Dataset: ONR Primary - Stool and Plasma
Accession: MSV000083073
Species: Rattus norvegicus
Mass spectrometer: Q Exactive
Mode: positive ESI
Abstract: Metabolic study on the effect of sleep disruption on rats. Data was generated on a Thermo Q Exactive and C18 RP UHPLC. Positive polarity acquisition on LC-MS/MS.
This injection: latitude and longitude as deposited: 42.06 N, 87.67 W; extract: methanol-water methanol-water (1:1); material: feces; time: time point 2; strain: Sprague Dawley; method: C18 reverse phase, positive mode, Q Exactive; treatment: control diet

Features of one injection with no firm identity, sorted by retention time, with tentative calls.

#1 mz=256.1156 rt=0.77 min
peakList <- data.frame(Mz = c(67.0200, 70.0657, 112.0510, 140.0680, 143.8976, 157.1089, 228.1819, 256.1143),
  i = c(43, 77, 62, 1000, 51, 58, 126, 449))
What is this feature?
Small ions: 157.1089 C6H13N4O+, 112.0510 C4H6N3O+, 70.0657 C4H8N+.

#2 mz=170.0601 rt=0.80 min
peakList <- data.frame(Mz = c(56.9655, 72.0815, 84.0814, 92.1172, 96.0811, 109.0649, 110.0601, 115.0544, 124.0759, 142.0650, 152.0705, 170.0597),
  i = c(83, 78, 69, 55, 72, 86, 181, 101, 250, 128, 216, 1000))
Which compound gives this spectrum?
Ion formula C11H8NO+; adduct and structure open. May be an in-source fragment.

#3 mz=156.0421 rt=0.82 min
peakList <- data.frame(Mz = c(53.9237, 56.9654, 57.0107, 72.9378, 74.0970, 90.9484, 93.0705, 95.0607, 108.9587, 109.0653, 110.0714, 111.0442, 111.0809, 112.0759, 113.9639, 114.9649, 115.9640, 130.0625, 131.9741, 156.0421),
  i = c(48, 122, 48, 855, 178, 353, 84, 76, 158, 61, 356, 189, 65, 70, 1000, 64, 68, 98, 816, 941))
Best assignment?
Small ions: 111.0442 C6H7O2+.

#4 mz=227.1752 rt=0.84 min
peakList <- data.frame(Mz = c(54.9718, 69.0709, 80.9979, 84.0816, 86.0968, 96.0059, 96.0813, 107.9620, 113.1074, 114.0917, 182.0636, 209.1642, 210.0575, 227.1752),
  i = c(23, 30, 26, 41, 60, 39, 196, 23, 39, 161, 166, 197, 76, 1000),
  annotation = c(NA, "C5H9+", "C4HO2+", "C5H10N+", "C5H12N+", NA, "C6H10N+", NA, "C6H13N2+", "C6H12NO+", NA, NA, NA, "precursor"))
What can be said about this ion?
Ion formula C12H23N2O2+; adduct and structure open. (p = 0.91)

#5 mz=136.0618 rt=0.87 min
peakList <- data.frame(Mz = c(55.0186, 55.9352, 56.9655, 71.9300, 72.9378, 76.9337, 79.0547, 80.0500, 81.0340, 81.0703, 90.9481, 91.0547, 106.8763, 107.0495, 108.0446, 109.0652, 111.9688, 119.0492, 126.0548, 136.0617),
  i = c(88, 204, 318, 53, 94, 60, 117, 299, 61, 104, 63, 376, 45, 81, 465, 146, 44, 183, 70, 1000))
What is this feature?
Ion formula probably C5H6N5+. A better scan would help confirm this.

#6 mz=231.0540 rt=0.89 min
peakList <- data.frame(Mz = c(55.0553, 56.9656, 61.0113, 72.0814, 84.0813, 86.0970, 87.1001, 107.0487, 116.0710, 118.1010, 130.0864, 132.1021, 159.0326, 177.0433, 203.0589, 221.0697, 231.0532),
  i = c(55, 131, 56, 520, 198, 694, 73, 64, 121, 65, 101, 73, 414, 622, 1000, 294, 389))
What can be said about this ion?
Neutral losses: CO to 203.0589. Small ions: 130.0864 C6H12NO2+, 116.0710 C5H10NO2+, 84.0813 C5H10N+, 72.0814 C4H10N+.

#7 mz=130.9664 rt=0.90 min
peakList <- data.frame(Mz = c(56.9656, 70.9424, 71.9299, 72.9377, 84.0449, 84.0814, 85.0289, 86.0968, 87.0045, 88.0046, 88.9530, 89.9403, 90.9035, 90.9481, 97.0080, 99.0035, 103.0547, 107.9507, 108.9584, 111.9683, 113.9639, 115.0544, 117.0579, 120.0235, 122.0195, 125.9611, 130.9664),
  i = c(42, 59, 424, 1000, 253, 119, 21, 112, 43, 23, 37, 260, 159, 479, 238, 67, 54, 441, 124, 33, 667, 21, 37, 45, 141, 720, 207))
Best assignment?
Likely inorganic or metal-containing ion. (p = 0.80)

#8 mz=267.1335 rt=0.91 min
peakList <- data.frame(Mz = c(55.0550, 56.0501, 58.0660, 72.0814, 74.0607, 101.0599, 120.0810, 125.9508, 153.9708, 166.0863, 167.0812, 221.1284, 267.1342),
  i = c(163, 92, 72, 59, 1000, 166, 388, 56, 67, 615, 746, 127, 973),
  annotation = c("C4H7+", "C3H6N+", "C3H8N+", "C4H10N+", "C3H8NO+", "C5H9O2+", "C8H10N+", NA, NA, "C9H12NO2+", "C8H11N2O2+", "C12H17N2O2+", "precursor"))
Annotation?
[M+H]+ of C13H18N2O4; a weak lead is H-Thr-Phe-OH, CC(O)C(N)C(=O)NC(Cc1ccccc1)C(=O)O or something close to it. (p = 0.65).
Structure candidates for C13H18N2O4 [M+H]+, most likely first: H-Thr-Phe-OH, CC(O)C(N)C(=O)NC(Cc1ccccc1)C(=O)O: 0.65 | other: 0.35

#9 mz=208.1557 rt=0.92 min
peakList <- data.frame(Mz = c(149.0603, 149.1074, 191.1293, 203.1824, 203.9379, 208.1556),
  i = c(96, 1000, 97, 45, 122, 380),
  annotation = c(NA, "C9H13N2+", "C10H15N4+", NA, NA, "precursor"))
Identity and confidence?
Likely formula C10H17N5 ([M+H]+, ion C10H18N5+). (p = 0.84).
Structure candidates for C10H17N5 [M+H]+, most likely first: 2-[4-(pyridin-2-ylamino)butyl]guanidine, NC(N)=NCCCCNc1ccccn1: 0.16 | Cc1cc(N)nc(CCCN=C(N)N)c1 (in silico): 0.03 | other: 0.81

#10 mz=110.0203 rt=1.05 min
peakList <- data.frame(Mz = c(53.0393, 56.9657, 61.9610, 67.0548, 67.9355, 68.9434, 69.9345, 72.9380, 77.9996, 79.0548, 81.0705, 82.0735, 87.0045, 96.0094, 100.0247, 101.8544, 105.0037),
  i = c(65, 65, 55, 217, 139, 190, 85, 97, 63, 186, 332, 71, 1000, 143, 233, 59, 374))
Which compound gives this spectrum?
Probably not a sample metabolite as such: magnesium adduct ion, MgC2H4N3O+. A better scan would help confirm this. (p = 0.90)

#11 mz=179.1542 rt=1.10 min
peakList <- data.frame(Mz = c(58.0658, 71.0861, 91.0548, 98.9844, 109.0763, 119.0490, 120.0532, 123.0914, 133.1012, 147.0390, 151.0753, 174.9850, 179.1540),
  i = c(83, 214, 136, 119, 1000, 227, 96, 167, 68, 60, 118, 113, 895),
  annotation = c("C3H8N+", "C5H11+", "C7H7+", NA, "C6H9N2+", NA, NA, "C7H11N2+", "C10H13+", NA, NA, NA, "precursor"))
Which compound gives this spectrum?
Likely formula C11H18N2 ([M+H]+, ion C11H19N2+). (p = 0.71).
Structure candidates for C11H18N2 [M+H]+, most likely first: 4-N-pentan-2-ylbenzene-1,4-diamine, CCCC(C)Nc1ccc(N)cc1: 0.09 | 2-N-pentan-2-ylbenzene-1,2-diamine, CCCC(C)Nc1ccccc1N: 0.04 | other: 0.87

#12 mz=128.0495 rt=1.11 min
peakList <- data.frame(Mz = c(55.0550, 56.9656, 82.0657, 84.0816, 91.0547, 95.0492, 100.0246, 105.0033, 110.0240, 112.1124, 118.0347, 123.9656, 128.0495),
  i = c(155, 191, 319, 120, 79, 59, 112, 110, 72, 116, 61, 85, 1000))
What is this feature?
Ion formula probably C9H6N+. Another ion of the same compound would help confirm this.

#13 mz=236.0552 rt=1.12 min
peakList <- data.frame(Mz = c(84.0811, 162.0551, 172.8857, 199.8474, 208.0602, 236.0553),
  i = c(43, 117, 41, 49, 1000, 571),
  annotation = c(NA, "C9H8NO2+", NA, NA, "C10H10NO4+", "precursor"))
Which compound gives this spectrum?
Likely formula C11H9NO5 ([M+H]+, ion C11H10NO5+). (p = 0.76).
Structure candidates for C11H9NO5 [M+H]+, most likely first: O=C(O)c1cc(=O)c2c(CO)ccc(O)c2[nH]1: 0.24 | O=C1CCn2c1cc1c(c2=O)COC(=O)C1O: 0.09 | 5,6-dimethoxy-2,3-dioxoindole-1-carbaldehyde, COc1cc2c(cc1OC)N(C=O)C(=O)C2=O: 0.06 | other: 0.61

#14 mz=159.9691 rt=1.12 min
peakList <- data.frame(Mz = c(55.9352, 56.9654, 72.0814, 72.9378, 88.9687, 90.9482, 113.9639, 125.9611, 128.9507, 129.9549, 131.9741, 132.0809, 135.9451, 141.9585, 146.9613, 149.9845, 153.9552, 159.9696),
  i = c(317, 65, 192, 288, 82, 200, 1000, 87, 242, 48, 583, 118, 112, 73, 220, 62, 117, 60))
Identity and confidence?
Likely inorganic or metal-containing ion. (p = 0.80)

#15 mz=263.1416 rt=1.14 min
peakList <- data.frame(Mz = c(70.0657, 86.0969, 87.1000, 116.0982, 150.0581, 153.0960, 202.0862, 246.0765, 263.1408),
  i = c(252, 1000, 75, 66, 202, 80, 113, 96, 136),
  annotation = c("C4H8N+", "C5H12N+", NA, NA, "C5H12NO2S+", NA, NA, NA, "precursor"))
Best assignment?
Likely Leu-met, CSCCC(NC(=O)C(N)CC(C)C)C(=O)O or a close isomer (C11H22N2O3S, [M+H]+). (p = 0.72).
Structure candidates for C11H22N2O3S [M+H]+, most likely first: Leu-met, CSCCC(NC(=O)C(N)CC(C)C)C(=O)O: 0.18 | H-Ile-Met-OH, CCC(C)C(N)C(=O)NC(CCSC)C(=O)O: 0.10 | other: 0.72

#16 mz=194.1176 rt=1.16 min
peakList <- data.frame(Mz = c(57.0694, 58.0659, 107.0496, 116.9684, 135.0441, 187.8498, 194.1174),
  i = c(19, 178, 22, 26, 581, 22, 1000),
  annotation = c(NA, "C3H8N+", NA, NA, "C8H7O2+", NA, "precursor"))
What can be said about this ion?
[M]+ of C11H16NO2; best candidate, uncertain: (4-carboxyphenyl)methyl-trimethylazanium, C[N+](C)(C)Cc1ccc(C(=O)O)cc1. (p = 0.58).
Structure candidates for C11H16NO2 [M]+, most likely first: (4-carboxyphenyl)methyl-trimethylazanium, C[N+](C)(C)Cc1ccc(C(=O)O)cc1: 0.58 | (3-carboxyphenyl)methyl-trimethylazanium, C[N+](C)(C)Cc1cccc(C(=O)O)c1: 0.06 | other: 0.36
